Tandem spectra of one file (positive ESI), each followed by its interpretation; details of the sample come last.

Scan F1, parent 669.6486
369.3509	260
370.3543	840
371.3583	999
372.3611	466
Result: Formula candidates: C41H85N2O4+ (66% of fragment height). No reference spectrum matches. RT 646 s.

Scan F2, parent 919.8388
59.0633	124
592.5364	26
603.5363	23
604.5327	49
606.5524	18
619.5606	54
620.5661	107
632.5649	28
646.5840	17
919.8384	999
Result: Tentative composition C57H111N2O6+. This ion alone may not settle the call. Estimated probability 0.72. RT 655 s.
Peaks:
- 919.8384 precursor
- 632.5649 C40H74NO4+
- 620.5661 C39H74NO4+
- 619.5606 C35H75N2O6+
- 604.5327 C38H70NO4+

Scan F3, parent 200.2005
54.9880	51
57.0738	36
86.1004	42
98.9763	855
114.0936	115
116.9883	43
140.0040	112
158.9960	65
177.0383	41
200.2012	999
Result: Tentative composition C12H26NO+. The call may need more than this one scan. Some main peaks are unassigned, so the spectrum may be mixed. RT 671 s.

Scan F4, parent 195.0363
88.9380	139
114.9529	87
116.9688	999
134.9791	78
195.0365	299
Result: Reads as inorganic or metal-containing ion. Estimated probability 0.80. RT 679 s.

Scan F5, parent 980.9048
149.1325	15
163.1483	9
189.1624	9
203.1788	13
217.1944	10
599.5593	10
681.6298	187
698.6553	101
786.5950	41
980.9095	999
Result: Low-mass fragments fit 163.1483 C12H19+, 149.1325 C11H17+. No formula scored well. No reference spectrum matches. RT 720 s.

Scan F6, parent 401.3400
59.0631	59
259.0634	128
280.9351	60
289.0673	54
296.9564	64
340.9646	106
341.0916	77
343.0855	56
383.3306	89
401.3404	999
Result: Tentative composition C27H45O2+. The call may need more than this one scan. RT 723 s.

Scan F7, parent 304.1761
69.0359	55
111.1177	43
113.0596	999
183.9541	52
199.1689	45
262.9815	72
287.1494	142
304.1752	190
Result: [M+NH4]+ of C14H22O6; a weak lead is C=C(C)C(=O)OCCOCCOCCOC(=O)C(=C)C or something close to it. Class: Carboxylic acids and derivatives. Estimated probability 0.52. RT 744 s.
Peaks:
- 304.1752 precursor
- 287.1494 C14H23O6+
- 199.1689 C12H23O2+
- 113.0596 C6H9O2+
- 111.1177 C8H15+
Structure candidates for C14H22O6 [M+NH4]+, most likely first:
- C=C(C)C(=O)OCCOCCOCCOC(=O)C(=C)C (0.47)
- other (0.53)

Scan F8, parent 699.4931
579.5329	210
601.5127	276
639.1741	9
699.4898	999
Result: Ion formula C37H73NaO8P+; adduct and structure open. A better scan would help confirm this. RT 760 s.

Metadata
Source: Homo sapiens
Run details: clinical group: treatment-resistant depression; method: QTOF positive mode; treatment: electroconvulsive therapy; material: blood plasma; time: baseline before first ECT
Dataset: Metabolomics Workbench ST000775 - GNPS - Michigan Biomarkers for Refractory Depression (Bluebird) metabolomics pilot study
